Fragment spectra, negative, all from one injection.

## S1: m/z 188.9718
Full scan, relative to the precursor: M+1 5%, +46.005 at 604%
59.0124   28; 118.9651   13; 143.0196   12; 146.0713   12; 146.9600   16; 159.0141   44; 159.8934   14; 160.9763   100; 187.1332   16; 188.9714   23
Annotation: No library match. No confident formula. Mass differences fit CO to 160.9763, C2H2O to 146.9600. Retention 181 s. CE 24.

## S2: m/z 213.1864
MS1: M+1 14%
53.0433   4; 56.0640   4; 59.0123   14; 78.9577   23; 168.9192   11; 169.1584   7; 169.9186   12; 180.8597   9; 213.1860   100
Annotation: Tentative composition C13H25O2-. This scan alone may not settle the call. Retention 168 s. CE 24.

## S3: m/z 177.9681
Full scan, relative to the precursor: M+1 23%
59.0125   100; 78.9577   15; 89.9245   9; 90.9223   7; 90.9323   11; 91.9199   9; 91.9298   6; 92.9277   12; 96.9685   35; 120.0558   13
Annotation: Likely inorganic or metal-containing ion. Estimated probability 0.80. Retention 171 s. CE 24.

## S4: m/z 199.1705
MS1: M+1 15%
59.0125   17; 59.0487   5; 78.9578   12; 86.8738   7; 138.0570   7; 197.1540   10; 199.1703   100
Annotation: Ion C12H23O2-, likely [M-H]- of C12H24O2; structure open. Retention 179 s. CE 24.

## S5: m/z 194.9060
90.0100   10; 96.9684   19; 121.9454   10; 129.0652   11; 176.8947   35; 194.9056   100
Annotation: Likely inorganic or metal-containing ion. Estimated probability 0.65. Retention 180 s. CE 24.

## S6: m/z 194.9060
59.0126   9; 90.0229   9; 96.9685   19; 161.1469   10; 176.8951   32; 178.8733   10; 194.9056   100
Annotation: Likely inorganic or metal-containing ion. This scan alone may not settle the call. Estimated probability 0.78. Retention 169 s. CE 24.

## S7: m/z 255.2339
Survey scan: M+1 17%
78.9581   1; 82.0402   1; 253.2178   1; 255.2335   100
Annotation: Tentative composition C16H31O2-. Retention 171 s. CE 24.

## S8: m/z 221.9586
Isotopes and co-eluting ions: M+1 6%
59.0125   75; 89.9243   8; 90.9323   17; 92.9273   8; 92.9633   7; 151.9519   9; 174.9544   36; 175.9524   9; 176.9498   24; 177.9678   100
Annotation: Likely inorganic or metal-containing ion. Estimated probability 0.80. Retention 169 s. CE 24.

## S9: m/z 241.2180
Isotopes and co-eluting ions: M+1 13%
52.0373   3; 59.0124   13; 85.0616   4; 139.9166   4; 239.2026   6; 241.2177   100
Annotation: Tentative composition C15H29O2-. This scan alone may not settle the call. Retention 168 s. CE 24.

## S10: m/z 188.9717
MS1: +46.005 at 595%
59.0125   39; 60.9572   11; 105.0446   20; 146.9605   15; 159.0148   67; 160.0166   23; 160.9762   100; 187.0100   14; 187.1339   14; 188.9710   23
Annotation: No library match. No confident formula. Mass differences fit CO to 160.9762, C2H2O to 146.9605. Retention 171 s. CE 24.

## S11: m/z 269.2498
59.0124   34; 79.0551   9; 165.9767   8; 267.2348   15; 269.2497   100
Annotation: The ion is C17H33O2-. The spectrum may be mixed. Retention 175 s. CE 24.

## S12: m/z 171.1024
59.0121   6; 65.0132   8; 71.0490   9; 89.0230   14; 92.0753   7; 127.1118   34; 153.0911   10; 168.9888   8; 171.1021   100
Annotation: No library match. No confident formula. Mass differences fit CO2 to 127.1118. The spectrum may be mixed. Retention 172 s. CE 24.

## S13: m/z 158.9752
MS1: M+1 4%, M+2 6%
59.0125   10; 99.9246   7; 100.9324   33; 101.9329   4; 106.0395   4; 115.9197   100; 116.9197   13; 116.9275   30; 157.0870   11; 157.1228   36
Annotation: Likely inorganic or metal-containing ion. Estimated probability 0.80. Retention 182 s. CE 24.

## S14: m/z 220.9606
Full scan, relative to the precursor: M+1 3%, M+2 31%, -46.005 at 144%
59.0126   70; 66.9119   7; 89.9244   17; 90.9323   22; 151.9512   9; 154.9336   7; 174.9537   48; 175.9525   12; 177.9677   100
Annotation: Likely inorganic or metal-containing ion. Estimated probability 0.80. Retention 175 s. CE 24.

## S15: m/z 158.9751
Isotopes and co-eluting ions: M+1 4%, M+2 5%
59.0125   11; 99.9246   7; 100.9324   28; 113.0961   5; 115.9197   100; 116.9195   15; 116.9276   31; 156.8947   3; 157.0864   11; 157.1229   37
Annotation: Likely inorganic or metal-containing ion. Estimated probability 0.80. Retention 171 s. CE 24.

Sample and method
Source: Homo sapiens
Instrument: Thermo Q Exactive Orbitrap
Sample metadata: strain: mobilized peripheral blood CD34+ cells; material: cultured cells; group: mPB-CD34+; chromatography: Reversed phase; ACQUITY UPLC HSS T3 (150 x 2.1mm,1.8um)
Study: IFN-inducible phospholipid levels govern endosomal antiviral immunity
